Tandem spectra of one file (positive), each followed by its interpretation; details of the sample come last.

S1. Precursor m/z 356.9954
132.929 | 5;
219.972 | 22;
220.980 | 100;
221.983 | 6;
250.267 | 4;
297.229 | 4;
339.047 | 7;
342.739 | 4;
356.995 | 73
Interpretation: Likely inorganic or metal-containing ion. Confidence 0.80.

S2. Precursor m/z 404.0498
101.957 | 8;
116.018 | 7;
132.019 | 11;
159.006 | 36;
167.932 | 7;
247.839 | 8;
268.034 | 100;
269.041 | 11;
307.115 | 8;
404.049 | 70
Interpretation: No annotation.

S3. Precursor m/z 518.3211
104.108 | 100 "C5H14NO+";
146.982 | 17 "C2H5NaO4P+";
313.273 | 7 "C19H37O3+";
459.247 | 96 "C21H41NaO7P+ (loss of C3H9N)";
460.250 | 8;
518.320 | 81 "precursor"
Interpretation: Likely the lipid LPC 16:0 (C24H50NO7P, [M+Na]+). Confidence 0.72.

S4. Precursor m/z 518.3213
104.108 | 64 "C5H14NO+";
146.982 | 9 "C2H5NaO4P+";
459.248 | 90 "C21H41NaO7P+ (loss of C3H9N)";
460.251 | 10;
518.321 | 100 "precursor"
Interpretation: Likely the lipid LPC 16:0 (C24H50NO7P, [M+Na]+). Confidence 0.71.

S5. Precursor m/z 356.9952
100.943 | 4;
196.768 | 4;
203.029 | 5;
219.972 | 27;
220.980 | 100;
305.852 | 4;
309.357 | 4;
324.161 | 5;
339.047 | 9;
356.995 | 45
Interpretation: Likely inorganic or metal-containing ion. Confidence 0.80.

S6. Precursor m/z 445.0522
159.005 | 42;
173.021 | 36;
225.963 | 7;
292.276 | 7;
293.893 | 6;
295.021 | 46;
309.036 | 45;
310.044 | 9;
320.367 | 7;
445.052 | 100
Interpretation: Formula candidates: C11H19N4O11P2+ (52% of fragment height).

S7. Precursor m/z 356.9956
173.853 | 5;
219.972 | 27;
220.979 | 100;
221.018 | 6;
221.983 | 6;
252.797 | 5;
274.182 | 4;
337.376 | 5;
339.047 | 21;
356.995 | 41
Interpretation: Likely inorganic or metal-containing ion. Confidence 0.80.

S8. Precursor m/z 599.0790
159.005 | 59 "C7H4NaO3+";
173.021 | 27 "C8H6NaO3+";
176.008 | 12 "C7H5NaO4+•";
295.021 | 10 "C14H8NaO6+";
312.023 | 3;
313.031 | 25 "C14H10NaO7+";
327.047 | 32 "C15H12NaO7+";
449.047 | 25;
463.062 | 56 "C22H16NaO10+";
599.078 | 100 "precursor"
Interpretation: Best ion formula, uncertain: C29H20NaO13+. Confidence 0.55.

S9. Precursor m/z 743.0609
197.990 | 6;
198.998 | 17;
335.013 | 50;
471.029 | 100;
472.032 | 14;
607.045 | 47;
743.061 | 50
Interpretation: Formula candidates: C30H25NaO19P+ (66% of fragment height).

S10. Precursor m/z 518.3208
104.108 | 67 "C5H14NO+";
146.982 | 13 "C2H5NaO4P+";
459.247 | 100 "C21H41NaO7P+ (loss of C3H9N)";
460.250 | 4;
518.321 | 75 "precursor"
Interpretation: Likely the lipid LPC 16:0 (C24H50NO7P, [M+Na]+). Confidence 0.71.

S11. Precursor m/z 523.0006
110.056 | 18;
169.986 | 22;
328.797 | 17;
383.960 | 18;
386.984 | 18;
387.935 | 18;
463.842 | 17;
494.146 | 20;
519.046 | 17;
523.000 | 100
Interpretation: Likely inorganic or metal-containing ion. Confidence 0.65.

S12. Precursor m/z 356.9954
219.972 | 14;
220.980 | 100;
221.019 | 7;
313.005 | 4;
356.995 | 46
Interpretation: Likely inorganic or metal-containing ion. Confidence 0.80.

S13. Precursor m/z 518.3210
104.108 | 81 "C5H14NO+";
146.982 | 11 "C2H5NaO4P+";
313.273 | 15 "C19H37O3+";
459.247 | 83 "C21H41NaO7P+ (loss of C3H9N)";
460.251 | 6;
518.321 | 100 "precursor"
Interpretation: Tentatively the lipid LPC 16:0 (C24H50NO7P, [M+Na]+). Confidence 0.70.

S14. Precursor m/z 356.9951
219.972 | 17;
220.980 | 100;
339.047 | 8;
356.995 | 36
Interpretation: Likely inorganic or metal-containing ion. Confidence 0.80.

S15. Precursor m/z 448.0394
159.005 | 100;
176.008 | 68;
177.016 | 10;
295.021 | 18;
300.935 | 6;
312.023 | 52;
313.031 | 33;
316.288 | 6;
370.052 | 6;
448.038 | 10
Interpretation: Not annotated.

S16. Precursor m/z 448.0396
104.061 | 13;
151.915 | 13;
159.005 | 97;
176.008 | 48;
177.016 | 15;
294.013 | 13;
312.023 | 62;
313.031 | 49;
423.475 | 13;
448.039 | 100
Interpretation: Unknown.

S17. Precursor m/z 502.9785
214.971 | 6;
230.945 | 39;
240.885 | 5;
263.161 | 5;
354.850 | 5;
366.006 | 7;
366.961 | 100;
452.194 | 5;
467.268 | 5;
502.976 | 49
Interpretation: Likely inorganic or metal-containing ion. Confidence 0.80.

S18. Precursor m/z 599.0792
159.005 | 100 "C7H4NaO3+";
173.021 | 55 "C8H6NaO3+";
176.008 | 7;
191.031 | 9 "C8H8NaO4+";
295.021 | 9 "C14H8NaO6+";
327.047 | 34 "C15H12NaO7+";
349.136 | 5;
449.046 | 8;
463.062 | 23;
599.078 | 25 "precursor"
Interpretation: Best ion formula, uncertain: C29H20NaO13+. Confidence 0.55.

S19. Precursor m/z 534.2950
104.108 | 55 "C5H14NO+";
156.009 | 7;
201.145 | 7;
220.826 | 7;
272.838 | 7;
276.877 | 6;
310.863 | 7;
378.433 | 7;
475.221 | 30 "C21H41KO7P+ (loss of C3H9N)";
534.294 | 100 "precursor"
Interpretation: Tentatively the lipid LPC 16:0 (C24H50NO7P, [M+K]+). Confidence 0.61.

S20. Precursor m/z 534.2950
104.108 | 100 "C5H14NO+";
126.113 | 6;
192.970 | 6;
309.908 | 6;
471.149 | 6;
475.221 | 34;
476.225 | 6;
480.314 | 6;
497.700 | 6;
534.294 | 80 "precursor"
Interpretation: Tentatively the lipid LPC 16:0 (C24H50NO7P, [M+K]+). Confidence 0.52.

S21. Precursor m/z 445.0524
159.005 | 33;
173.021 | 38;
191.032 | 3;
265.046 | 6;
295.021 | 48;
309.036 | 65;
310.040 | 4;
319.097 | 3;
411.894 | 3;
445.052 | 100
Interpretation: Formula candidates: C17H18O12P+ (62% of fragment height); C22H14NaO9+ (62% of fragment height).

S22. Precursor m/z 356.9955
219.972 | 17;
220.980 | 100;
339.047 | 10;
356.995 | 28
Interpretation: Likely inorganic or metal-containing ion. Confidence 0.80.

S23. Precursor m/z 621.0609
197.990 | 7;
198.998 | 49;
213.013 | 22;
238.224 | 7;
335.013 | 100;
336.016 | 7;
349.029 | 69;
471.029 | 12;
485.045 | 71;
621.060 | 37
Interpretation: Formula candidates: C24H23NaO16P+ (71% of fragment height).

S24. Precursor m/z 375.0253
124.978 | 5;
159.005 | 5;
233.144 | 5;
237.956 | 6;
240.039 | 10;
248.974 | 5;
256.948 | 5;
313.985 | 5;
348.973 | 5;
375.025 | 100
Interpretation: Likely inorganic or metal-containing ion. Confidence 0.65.

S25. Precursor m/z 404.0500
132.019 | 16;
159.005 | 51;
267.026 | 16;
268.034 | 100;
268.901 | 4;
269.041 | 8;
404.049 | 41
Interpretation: Formula candidates: C17H16ClNNaO7+ (68% of fragment height).

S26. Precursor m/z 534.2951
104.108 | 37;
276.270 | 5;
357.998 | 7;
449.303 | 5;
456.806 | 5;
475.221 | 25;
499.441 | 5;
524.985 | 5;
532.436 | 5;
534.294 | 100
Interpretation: Tentatively the lipid LPC 16:0 (C24H50NO7P, [M+K]+).

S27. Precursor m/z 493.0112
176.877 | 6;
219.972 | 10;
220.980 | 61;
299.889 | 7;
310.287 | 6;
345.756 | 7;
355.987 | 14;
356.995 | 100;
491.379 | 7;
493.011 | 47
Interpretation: Likely inorganic or metal-containing ion. Confidence 0.65.

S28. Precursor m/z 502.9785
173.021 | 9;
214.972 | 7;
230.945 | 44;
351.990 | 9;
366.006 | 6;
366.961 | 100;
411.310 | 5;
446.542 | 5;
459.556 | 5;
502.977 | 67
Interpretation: Likely inorganic or metal-containing ion. Confidence 0.80.

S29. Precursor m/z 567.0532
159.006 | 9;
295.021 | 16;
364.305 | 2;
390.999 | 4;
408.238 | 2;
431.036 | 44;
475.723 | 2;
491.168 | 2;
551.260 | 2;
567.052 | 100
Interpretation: Formula candidates: C16H26ClN2O14P2+ (55% of fragment height).

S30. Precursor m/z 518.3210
104.108 | 62 "C5H14NO+";
105.111 | 4;
146.982 | 7 "C2H5NaO4P+";
159.894 | 4;
377.339 | 4 "C23H46NaO2+";
407.799 | 4;
459.247 | 77 "C21H41NaO7P+ (loss of C3H9N)";
491.172 | 5;
491.182 | 5;
518.320 | 100 "precursor"
Interpretation: Tentatively the lipid LPC 16:0 (C24H50NO7P, [M+Na]+). Confidence 0.68.

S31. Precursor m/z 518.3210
104.108 | 86 "C5H14NO+";
146.982 | 24 "C2H5NaO4P+";
313.273 | 6 "C19H37O3+";
459.247 | 100 "C21H41NaO7P+ (loss of C3H9N)";
460.250 | 6;
518.321 | 76 "precursor"
Interpretation: Tentatively the lipid LPC 16:0 (C24H50NO7P, [M+Na]+). Confidence 0.70.

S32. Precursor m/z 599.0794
159.005 | 100 "C7H4NaO3+";
173.021 | 49 "C8H6NaO3+";
177.016 | 6 "C7H6NaO4+";
295.021 | 6 "C14H8NaO6+";
313.031 | 17 "C14H10NaO7+";
327.047 | 28 "C15H12NaO7+";
367.867 | 5;
449.047 | 7 "C21H14NaO10+";
463.063 | 7 "C22H16NaO10+";
599.078 | 54 "precursor"
Interpretation: Best ion formula, uncertain: C29H20NaO13+. Confidence 0.55.

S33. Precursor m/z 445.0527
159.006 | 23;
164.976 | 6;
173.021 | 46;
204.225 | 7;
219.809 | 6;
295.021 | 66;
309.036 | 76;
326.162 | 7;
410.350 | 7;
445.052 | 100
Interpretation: Formula candidates: C18H18ClO11+ (49% of fragment height).

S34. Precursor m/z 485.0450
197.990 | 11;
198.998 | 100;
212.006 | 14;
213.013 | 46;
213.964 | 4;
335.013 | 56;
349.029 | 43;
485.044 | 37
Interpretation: Formula candidates: C17H19NaO13P+ (75% of fragment height).

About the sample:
Organism: Bathymodiolus puteoserpentis
Method: AP-MALDI imaging, DHB matrix, positive mode
Project: MetaboLights MTBLS805 - GNPS Spatial metabolomics of in situ, host-microbe interactions (On-tissue MALDI imaging MS/MS assay)
Repository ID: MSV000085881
